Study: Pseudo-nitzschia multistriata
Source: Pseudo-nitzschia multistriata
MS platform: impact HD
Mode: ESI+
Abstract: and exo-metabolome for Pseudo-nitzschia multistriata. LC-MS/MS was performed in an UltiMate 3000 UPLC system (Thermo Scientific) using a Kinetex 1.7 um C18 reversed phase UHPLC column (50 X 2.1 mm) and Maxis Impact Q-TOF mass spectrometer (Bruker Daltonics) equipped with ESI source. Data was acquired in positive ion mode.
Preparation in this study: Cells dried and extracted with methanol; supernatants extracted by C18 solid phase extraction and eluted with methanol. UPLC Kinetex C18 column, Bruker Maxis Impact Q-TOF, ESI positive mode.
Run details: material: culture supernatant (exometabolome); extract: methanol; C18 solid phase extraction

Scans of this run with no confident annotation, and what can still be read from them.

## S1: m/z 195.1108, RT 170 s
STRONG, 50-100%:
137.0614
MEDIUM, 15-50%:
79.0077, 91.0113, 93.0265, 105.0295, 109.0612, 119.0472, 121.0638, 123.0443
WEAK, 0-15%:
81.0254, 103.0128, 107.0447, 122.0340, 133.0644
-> By mass alone: 133.0644 C9H9O+.

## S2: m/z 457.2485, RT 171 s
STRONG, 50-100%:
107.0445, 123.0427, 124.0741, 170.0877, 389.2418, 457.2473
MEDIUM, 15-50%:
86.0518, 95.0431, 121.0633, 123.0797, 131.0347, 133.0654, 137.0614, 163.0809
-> Unassigned.

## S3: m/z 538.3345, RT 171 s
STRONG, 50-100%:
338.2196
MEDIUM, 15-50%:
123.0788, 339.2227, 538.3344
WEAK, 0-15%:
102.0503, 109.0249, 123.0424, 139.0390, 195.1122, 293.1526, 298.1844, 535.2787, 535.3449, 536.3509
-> By mass alone: 139.0390 C7H7O3+.

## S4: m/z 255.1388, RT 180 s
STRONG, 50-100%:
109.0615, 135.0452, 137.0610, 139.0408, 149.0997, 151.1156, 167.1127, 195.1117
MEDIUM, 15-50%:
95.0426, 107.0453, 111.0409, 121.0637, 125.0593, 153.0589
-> By mass alone: 125.0593 C7H9O2+.

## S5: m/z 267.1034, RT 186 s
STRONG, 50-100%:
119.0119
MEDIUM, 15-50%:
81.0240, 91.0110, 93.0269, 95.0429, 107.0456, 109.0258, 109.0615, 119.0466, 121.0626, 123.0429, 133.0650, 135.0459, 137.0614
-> Unknown.

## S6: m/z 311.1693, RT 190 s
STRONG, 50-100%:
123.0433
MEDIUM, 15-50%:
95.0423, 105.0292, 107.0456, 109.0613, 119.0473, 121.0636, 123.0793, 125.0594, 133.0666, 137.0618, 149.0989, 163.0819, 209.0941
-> Unknown.

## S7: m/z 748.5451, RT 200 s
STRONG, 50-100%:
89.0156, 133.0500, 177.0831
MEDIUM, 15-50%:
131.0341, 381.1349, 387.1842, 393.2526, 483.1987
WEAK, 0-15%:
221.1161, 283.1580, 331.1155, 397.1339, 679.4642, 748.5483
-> By mass alone: 133.0500 C5H9O4+, 131.0341 C5H7O4+.

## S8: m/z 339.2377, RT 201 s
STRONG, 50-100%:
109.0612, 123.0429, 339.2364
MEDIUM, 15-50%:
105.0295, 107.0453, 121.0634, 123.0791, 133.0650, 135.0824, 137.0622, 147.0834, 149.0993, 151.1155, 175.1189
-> No confident match or formula.
